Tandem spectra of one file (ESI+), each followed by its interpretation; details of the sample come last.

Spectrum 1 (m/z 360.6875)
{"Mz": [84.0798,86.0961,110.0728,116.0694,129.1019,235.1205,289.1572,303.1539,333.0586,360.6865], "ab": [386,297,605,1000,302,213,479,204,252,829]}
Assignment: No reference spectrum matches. No confident formula. Low-mass fragments fit 116.0694 C5H10NO2+, 86.0961 C5H12N+, 84.0798 C5H10N+. Often a marker: 86.0961 (leucine or isoleucine immonium), 84.0798 (lysine or pipecolate immonium); isomers are possible. Observed at 96 s.

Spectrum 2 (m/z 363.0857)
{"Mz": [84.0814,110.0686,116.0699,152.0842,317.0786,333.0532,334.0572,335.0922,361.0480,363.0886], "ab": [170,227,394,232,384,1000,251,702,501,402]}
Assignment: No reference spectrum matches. No confident formula. Neutral losses: CO to 335.0922, CH2O2 to 317.0786. Low-mass fragments fit 116.0699 C5H10NO2+, 84.0814 C5H10N+. Often a marker: 84.0814 (lysine or pipecolate immonium); isomers are possible. Observed at 91 s.

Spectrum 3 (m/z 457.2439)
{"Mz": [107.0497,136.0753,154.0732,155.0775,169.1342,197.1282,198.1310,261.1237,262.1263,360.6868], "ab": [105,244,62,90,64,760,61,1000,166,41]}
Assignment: Tentatively Mabetailiamide, CC(C)C1NC(=O)C2CCCN2C(=O)C(Cc2ccc(O)cc2)NC(=O)C2CCCN2C1=O or a related isomer (C24H32N4O5, [M+H]+). Observed at 98 s.
Peak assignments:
  107.0497 = C7H7O+
  136.0753 = C8H10NO+
  169.1342 = C9H17N2O+
  197.1282 = C10H17N2O2+
  261.1237 = C14H17N2O3+
Structure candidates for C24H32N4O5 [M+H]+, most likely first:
  59% Mabetailiamide, CC(C)C1NC(=O)C2CCCN2C(=O)C(Cc2ccc(O)cc2)NC(=O)C2CCCN2C1=O
  41% other

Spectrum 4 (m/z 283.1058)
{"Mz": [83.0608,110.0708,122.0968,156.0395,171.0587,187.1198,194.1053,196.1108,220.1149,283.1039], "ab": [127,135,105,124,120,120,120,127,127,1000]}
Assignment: Ion formula C14H16N2NaO3+; adduct and structure open. This ion alone may not settle the call. Observed at 90 s.

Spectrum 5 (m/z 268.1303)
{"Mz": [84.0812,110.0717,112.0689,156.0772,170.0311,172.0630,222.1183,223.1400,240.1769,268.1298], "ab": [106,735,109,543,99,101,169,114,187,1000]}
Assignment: Best ion formula, uncertain: C12H18N3O4+. Class: Carboxylic acids and derivatives. Observed at 97 s.
Peak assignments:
  84.0812 = C5H10N+
  110.0717 = C5H8N3+
  156.0772 = C6H10N3O2+
  268.1298 = C12H18N3O4+ precursor

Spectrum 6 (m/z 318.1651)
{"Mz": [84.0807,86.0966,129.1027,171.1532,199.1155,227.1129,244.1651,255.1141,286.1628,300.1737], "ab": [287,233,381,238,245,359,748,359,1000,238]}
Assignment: Best ion formula, uncertain: C13H24N3O6+. This spectrum alone may not be enough to confirm it. Observed at 117 s.
Peak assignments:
  84.0807 = C5H10N+
  86.0966 = C5H12N+
  129.1027 = C6H13N2O+
  244.1651 = C11H22N3O3+ (C2H2O3 lost)

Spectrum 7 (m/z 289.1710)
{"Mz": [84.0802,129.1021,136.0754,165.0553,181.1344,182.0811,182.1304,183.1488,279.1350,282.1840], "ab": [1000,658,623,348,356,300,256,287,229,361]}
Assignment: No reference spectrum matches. No confident formula. Low-mass fragments fit 84.0802 C5H10N+. Often a marker: 84.0802 (lysine or pipecolate immonium); isomers are possible. Observed at 107 s.

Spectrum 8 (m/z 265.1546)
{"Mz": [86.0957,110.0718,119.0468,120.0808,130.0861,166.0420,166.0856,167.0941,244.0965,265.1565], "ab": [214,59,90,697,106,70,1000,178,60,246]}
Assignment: C14H21N2O3+; most likely C14H20N2O3 as [M+H]+. No structure assigned. A better scan would help confirm this. Observed at 119 s.
Peak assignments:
  86.0957 = C5H12N+
  120.0808 = C8H10N+
  130.0861 = C6H12NO2+
  166.0856 = C9H12NO2+ (C5H9NO lost)
  265.1565 = C14H21N2O3+ precursor

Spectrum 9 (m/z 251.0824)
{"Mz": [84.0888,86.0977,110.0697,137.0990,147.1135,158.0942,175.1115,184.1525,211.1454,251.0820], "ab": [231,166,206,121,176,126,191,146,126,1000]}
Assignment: Ion formula C10H16N2NaO2S+; adduct and structure open. This ion alone may not settle the call. Observed at 123 s.

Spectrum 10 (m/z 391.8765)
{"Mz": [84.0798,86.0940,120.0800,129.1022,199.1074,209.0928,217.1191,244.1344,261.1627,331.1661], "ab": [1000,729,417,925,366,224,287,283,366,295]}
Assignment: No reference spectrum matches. No confident formula. Low-mass fragments fit 84.0798 C5H10N+. Often a marker: 84.0798 (lysine or pipecolate immonium); isomers are possible. Observed at 115 s.

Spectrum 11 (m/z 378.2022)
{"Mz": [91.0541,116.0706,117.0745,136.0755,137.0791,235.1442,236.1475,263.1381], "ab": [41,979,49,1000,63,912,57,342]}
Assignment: Tentatively Tyr-Val-Pro, CC(C)C(NC(=O)C(N)Cc1ccc(O)cc1)C(=O)N1CCCC1C(=O)O or a related isomer (C19H27N3O5, [M+H]+). Observed at 106 s.
Peak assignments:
  91.0541 = C7H7+
  116.0706 = C5H10NO2+
  136.0755 = C8H10NO+
  235.1442 = C13H19N2O2+
  263.1381 = C14H19N2O3+
Structure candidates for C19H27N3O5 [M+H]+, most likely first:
  27% Val-Tyr-Pro, CC(C)C(N)C(=O)NC(Cc1ccc(O)cc1)C(=O)N1CCCC1C(=O)O
  20% Tyr-Val-Pro, CC(C)C(NC(=O)C(N)Cc1ccc(O)cc1)C(=O)N1CCCC1C(=O)O
  53% other

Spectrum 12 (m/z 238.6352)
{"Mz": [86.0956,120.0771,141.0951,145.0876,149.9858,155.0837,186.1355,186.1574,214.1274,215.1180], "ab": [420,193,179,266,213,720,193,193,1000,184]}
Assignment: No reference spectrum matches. No confident formula. Observed at 111 s.

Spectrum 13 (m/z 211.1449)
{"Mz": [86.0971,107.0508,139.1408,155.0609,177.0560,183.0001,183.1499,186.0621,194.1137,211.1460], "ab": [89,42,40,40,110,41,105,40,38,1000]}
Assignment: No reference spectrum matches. No confident formula. Neutral losses: CO to 183.1499. Low-mass fragments fit 86.0971 C5H12N+. Often a marker: 86.0971 (leucine or isoleucine immonium); isomers are possible. Observed at 101 s.

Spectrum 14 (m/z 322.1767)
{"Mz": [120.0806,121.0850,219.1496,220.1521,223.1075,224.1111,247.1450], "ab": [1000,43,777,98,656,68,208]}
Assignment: Likely Val-Phe-Gly, CC(C)C(N)C(=O)NC(Cc1ccccc1)C(=O)NCC(=O)O or a close isomer (C16H23N3O4, [M+H]+). Observed at 86 s.
Peak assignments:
  120.0806 = C8H10N+
  219.1496 = C13H19N2O+
  223.1075 = C11H15N2O3+ (C5H9NO lost)
  247.1450 = C14H19N2O2+ (C2H5NO2 lost)
Structure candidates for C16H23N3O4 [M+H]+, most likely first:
  79% Val-Phe-Gly, CC(C)C(N)C(=O)NC(Cc1ccccc1)C(=O)NCC(=O)O
  21% other

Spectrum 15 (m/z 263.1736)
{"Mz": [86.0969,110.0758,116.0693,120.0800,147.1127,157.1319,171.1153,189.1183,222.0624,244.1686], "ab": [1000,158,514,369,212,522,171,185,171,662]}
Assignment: C15H23N2O2+; most likely C15H22N2O2 as [M+H]+. No structure assigned. A better scan would help confirm this. Observed at 116 s.
Peak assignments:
  86.0969 = C5H12N+
  116.0693 = C5H10NO2+
  120.0800 = C8H10N+
  147.1127 = C6H15N2O2+
  157.1319 = C8H17N2O+
  171.1153 = C13H15+ (C2H8N2O2 lost)

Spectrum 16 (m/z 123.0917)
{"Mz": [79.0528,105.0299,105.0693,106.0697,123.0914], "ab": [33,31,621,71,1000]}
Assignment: C7H11N2+; most likely C7H10N2 as [M+H]+. No structure assigned. Observed at 112 s.

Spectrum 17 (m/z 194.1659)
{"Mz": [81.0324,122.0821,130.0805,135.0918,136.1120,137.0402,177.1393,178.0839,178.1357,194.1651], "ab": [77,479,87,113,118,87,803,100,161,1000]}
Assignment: Best ion formula, uncertain: C11H20N3+. Observed at 93 s.
Peak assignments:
  135.0918 = C8H11N2+ (C3H9N lost)
  136.1120 = C9H14N+ (C2H6N2 lost)
  177.1393 = C11H17N2+ (NH3 lost)
  194.1651 = C11H20N3+ precursor

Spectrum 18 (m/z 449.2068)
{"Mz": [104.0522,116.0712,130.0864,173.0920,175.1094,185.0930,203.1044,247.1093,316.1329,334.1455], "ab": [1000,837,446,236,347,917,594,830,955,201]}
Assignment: Likely CSCCC(NC(=O)C(NC(=O)C(N)C(C)O)C(C)O)C(=O)N1CCCC1C(=O)O or a close isomer (C18H32N4O7S, [M+H]+). Observed at 111 s.
Peak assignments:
  104.0522 = C4H10NS+
  116.0712 = C5H10NO2+
  130.0864 = C6H12NO2+
  173.0920 = C7H13N2O3+
  185.0930 = C8H13N2O3+
  247.1093 = C10H19N2O3S+
  316.1329 = C13H22N3O4S+
Structure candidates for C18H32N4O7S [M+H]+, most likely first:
  76% CSCCC(NC(=O)C(NC(=O)C(N)C(C)O)C(C)O)C(=O)N1CCCC1C(=O)O
  24% other

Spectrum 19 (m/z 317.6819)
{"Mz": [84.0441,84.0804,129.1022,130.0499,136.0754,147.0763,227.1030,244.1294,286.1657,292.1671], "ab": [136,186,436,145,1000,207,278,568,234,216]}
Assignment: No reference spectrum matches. No confident formula. Low-mass fragments fit 84.0804 C5H10N+. Often a marker: 84.0804 (lysine or pipecolate immonium); isomers are possible. Observed at 122 s.

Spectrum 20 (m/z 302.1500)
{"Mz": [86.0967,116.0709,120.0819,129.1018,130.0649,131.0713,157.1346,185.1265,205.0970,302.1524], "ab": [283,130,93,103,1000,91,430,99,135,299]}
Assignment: C16H20N3O3+; most likely C16H19N3O3 as [M+H]+. No structure assigned. A better scan would help confirm this. Observed at 125 s.
Peak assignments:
  86.0967 = C5H12N+
  116.0709 = C5H10NO2+
  120.0819 = C8H10N+
  129.1018 = C6H13N2O+
  130.0649 = C9H8N+
  131.0713 = C6H11O3+
  205.0970 = C11H13N2O2+ (C5H7NO lost)
  302.1524 = C16H20N3O3+ precursor
Structure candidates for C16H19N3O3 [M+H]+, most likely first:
  17% prolyltryptophan, O=C(O)C(Cc1c[nH]c2ccccc12)NC(=O)C1CCCN1
  83% other

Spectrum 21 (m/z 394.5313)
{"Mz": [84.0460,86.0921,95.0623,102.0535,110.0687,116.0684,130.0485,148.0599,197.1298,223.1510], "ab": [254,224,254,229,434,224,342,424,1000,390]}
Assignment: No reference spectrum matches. No confident formula. Low-mass fragments fit 102.0535 C4H8NO2+. Observed at 107 s.

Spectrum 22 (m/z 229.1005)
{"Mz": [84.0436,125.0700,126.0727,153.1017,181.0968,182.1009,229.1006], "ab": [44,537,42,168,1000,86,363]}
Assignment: Tentatively cyclo(methionylpropyl), CSCCC1NC(=O)C2CCCN2C1=O or a related isomer (C10H16N2O2S, [M+H]+). Observed at 123 s.
Peak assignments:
  84.0436 = C4H6NO+
  125.0700 = C6H9N2O+
  153.1017 = C8H13N2O+ (C2H4OS lost)
  181.0968 = C9H13N2O2+ (CH4S lost)
  229.1006 = C10H17N2O2S+ precursor
Structure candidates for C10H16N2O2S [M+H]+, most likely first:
  60% cyclo(methionylpropyl), CSCCC1NC(=O)C2CCCN2C1=O
  40% other

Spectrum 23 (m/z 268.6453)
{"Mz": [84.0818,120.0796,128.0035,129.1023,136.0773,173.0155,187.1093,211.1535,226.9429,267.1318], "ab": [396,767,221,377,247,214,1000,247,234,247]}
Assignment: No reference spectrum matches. No confident formula. Observed at 110 s.

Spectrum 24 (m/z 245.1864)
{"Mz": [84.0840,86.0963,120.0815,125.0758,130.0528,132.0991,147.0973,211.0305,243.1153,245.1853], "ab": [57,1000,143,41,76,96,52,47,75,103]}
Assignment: C12H25N2O3+; most likely C12H24N2O3 as [M+H]+. No structure assigned. A better scan would help confirm this. Observed at 105 s.
Peak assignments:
  86.0963 = C5H12N+
  120.0815 = C8H10N+
  245.1853 = C12H25N2O3+ precursor

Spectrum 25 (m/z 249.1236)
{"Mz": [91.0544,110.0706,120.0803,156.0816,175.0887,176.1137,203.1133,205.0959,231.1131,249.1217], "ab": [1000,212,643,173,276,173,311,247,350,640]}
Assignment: C13H17N2O3+; most likely C13H16N2O3 as [M+H]+. No structure assigned. Observed at 96 s.
Peak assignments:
  91.0544 = C7H7+
  120.0803 = C8H10N+
  156.0816 = C11H10N+ (C2H7NO3 lost)
  205.0959 = C11H13N2O2+ (C2H4O lost)
  231.1131 = C13H15N2O2+ (H2O lost)
  249.1217 = C13H17N2O3+ precursor

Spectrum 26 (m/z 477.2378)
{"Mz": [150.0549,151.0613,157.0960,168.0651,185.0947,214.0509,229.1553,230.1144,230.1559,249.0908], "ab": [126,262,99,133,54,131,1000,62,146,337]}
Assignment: C20H37N4O7S+; most likely C20H36N4O7S as [M+H]+. No structure assigned. Observed at 115 s.
Peak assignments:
  150.0549 = C8H8NO2+
  157.0960 = C7H13N2O2+
  168.0651 = C8H10NO3+
  185.0947 = C13H13O+
  229.1553 = C11H21N2O3+
Structure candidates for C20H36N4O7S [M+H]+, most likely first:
  8% CCC(C)C(NC(=O)C1CCCN1C(=O)C(CCS(C)=O)NC(=O)C(N)C(C)O)C(=O)O (in silico)
  3% CC(C)CC(NC(=O)C1CCCN1C(=O)C(CCS(C)=O)NC(=O)C(N)C(C)O)C(=O)O (in silico)
  89% other

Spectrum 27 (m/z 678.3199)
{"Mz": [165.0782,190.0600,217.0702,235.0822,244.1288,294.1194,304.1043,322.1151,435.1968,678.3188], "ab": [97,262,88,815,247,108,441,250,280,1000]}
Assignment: Best ion formula, uncertain: C29H44N9O10+. Observed at 101 s.
Peak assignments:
  190.0600 = C9H8N3O2+
  678.3188 = C29H44N9O10+ precursor

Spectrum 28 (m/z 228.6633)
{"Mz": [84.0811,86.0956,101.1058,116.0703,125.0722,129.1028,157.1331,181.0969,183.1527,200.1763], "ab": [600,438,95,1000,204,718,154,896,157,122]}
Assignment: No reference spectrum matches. No confident formula. Observed at 119 s.

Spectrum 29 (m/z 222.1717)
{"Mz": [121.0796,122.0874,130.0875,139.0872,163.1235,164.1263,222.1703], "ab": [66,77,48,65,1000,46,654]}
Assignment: C11H20N5+; most likely C11H19N5 as [M+H]+. No structure assigned. A better scan would help confirm this. Observed at 120 s.
Peak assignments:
  163.1235 = C10H15N2+ (CH5N3 lost)
  222.1703 = C11H20N5+ precursor

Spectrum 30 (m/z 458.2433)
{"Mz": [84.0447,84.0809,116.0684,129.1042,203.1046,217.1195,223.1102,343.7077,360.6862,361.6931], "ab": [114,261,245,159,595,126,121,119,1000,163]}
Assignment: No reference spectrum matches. No confident formula. Low-mass fragments fit 84.0809 C5H10N+, 84.0447 C4H6NO+. Often a marker: 84.0809 (lysine or pipecolate immonium); isomers are possible. Observed at 109 s.

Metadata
Organism listed for the study: Escherichia coli
Acquired on: maXis 4G
Study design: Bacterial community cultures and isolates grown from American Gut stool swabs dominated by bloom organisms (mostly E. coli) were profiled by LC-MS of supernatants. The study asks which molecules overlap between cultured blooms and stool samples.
Extract: solid-phase extraction, methanol eluate
Material: culture supernatant
Medium: tryptic soy broth
Data set: AMG Bloom Attack
